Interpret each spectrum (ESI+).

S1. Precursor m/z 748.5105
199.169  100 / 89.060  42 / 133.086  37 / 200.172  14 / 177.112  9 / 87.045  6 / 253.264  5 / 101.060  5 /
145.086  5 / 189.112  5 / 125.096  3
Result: Small ions: 133.086 C6H13O3+, 89.060 C4H9O2+, 87.045 C4H7O2+. Candidate ion formulas, none certain: C41H70N3O9+ 0.43. Elutes at 4.9 min.

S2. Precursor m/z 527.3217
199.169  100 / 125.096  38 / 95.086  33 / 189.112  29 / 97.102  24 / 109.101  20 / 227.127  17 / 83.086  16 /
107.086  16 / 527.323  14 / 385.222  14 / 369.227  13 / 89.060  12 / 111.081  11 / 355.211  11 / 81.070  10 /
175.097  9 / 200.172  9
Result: Candidate ion formulas, none certain: C28H47O9+ 0.87. Assuming C28H47O9+: peaks explained: 385.222 C20H33O7+, 369.227 C20H33O6+, 355.211 C19H31O6+, 227.127 C12H19O4+, 199.169 C12H23O2+, 189.112 C9H17O4+, 175.097 C8H15O4+, 125.096 C8H13O+, 111.081 C7H11O+, 109.101 C8H13+, 107.086 C8H11+, 97.102 C7H13+, 95.086 C7H11+, 89.060 C4H9O2+, 83.086 C6H11+, 81.070 C6H9+. Elutes at 4.9 min.

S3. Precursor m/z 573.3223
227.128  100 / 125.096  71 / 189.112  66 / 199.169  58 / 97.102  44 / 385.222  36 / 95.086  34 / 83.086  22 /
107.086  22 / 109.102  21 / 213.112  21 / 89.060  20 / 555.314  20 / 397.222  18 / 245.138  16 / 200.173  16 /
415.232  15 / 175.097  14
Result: Small ions: 125.096 C8H13O+, 109.102 C8H13+, 107.086 C8H11+, 97.102 C7H13+, 95.086 C7H11+, 89.060 C4H9O2+, 83.086 C6H11+. Elutes at 5.0 min.

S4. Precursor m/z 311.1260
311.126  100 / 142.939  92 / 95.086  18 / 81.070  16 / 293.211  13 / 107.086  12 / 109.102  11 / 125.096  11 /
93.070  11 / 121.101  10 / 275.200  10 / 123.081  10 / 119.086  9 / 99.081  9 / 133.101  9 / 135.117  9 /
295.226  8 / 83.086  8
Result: Tentative composition C19H19O4+. May be an in-source fragment. Confidence 0.51. Elutes at 4.9 min.
Peak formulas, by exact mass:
- 311.126: C19H19O4+ (precursor)
- 133.101: C10H13+
- 125.096: C8H13O+
- 123.081: C8H11O+
- 121.101: C9H13+
- 119.086: C9H11+
- 109.102: C8H13+
- 107.086: C8H11+
- 99.081: C6H11O+
- 95.086: C7H11+
- 93.070: C7H9+
- 83.086: C6H11+
- 81.070: C6H9+

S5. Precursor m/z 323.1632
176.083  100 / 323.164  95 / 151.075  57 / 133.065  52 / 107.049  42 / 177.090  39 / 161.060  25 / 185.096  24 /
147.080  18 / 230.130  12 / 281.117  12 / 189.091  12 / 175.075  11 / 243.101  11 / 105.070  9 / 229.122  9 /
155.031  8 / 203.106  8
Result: Losses from the precursor: C3H6 to 281.117. Candidate ion formulas, none certain: C21H23O3+ 0.80. Assuming C21H23O3+: peaks explained: 281.117 C18H17O3+, 243.101 C15H15O3+, 229.122 C15H17O2+, 203.106 C13H15O2+, 189.091 C12H13O2+, 185.096 C13H13O+, 177.090 C11H13O2+, 175.075 C11H11O2+, 161.060 C10H9O2+, 151.075 C9H11O2+, 147.080 C10H11O+, 133.065 C9H9O+, 107.049 C7H7O+, 105.070 C8H9+. Elutes at 5.0 min.

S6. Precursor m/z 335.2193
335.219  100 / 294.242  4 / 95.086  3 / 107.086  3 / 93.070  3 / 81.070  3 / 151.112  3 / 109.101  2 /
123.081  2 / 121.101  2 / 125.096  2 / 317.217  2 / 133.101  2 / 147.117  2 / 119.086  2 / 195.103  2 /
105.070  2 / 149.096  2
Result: Ion formula C18H32NaO4+; adduct and structure open. Confidence 0.93. Elutes at 4.9 min.
Peak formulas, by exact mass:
- 335.219: C18H32NaO4+ (precursor)
- 195.103: C11H15O3+
- 151.112: C10H15O+
- 149.096: C10H13O+
- 147.117: C11H15+
- 133.101: C10H13+
- 125.096: C8H13O+
- 123.081: C8H11O+
- 121.101: C9H13+
- 119.086: C9H11+
- 109.101: C8H13+
- 107.086: C8H11+
- 105.070: C8H9+
- 95.086: C7H11+
- 93.070: C7H9+
- 81.070: C6H9+

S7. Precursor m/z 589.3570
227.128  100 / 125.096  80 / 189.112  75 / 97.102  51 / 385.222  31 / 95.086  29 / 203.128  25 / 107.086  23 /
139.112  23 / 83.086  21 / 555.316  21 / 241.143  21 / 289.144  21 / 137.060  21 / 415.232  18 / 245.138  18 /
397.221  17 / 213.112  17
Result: Tentative composition C30H53O11+. Elutes at 4.9 min.
Peak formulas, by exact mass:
- 555.316: C29H47O10+
- 415.232: C21H35O8+
- 397.221: C21H33O7+
- 385.222: C20H33O7+
- 289.144: C17H21O4+
- 245.138: C12H21O5+
- 241.143: C13H21O4+
- 227.128: C12H19O4+
- 213.112: C11H17O4+
- 203.128: C10H19O4+
- 189.112: C9H17O4+
- 139.112: C9H15O+
- 137.060: C8H9O2+
- 125.096: C8H13O+
- 107.086: C8H11+
- 97.102: C7H13+
- 95.086: C7H11+
- 83.086: C6H11+

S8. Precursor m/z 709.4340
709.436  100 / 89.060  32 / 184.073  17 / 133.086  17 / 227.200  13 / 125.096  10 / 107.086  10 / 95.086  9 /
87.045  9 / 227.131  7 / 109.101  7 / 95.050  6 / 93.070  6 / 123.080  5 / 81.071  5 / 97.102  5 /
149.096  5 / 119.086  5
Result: Small ions: 149.096 C10H13O+, 133.086 C6H13O3+, 125.096 C8H13O+, 123.080 C8H11O+, 119.086 C9H11+, 109.101 C8H13+, 107.086 C8H11+, 97.102 C7H13+, 95.086 C7H11+, 95.050 C6H7O+, 93.070 C7H9+, 89.060 C4H9O2+, 87.045 C4H7O2+, 81.071 C6H9+. Candidate ion formulas, none certain: C42H61O9+ 0.11. Elutes at 5.0 min.

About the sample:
Listed for the study as a whole: Homo sapiens, environmental samples
Mass spectrometer: Orbitrap (Q-Exactive)
Preparation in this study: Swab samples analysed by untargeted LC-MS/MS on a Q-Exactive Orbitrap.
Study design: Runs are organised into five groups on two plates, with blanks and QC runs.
This injection: material: swab
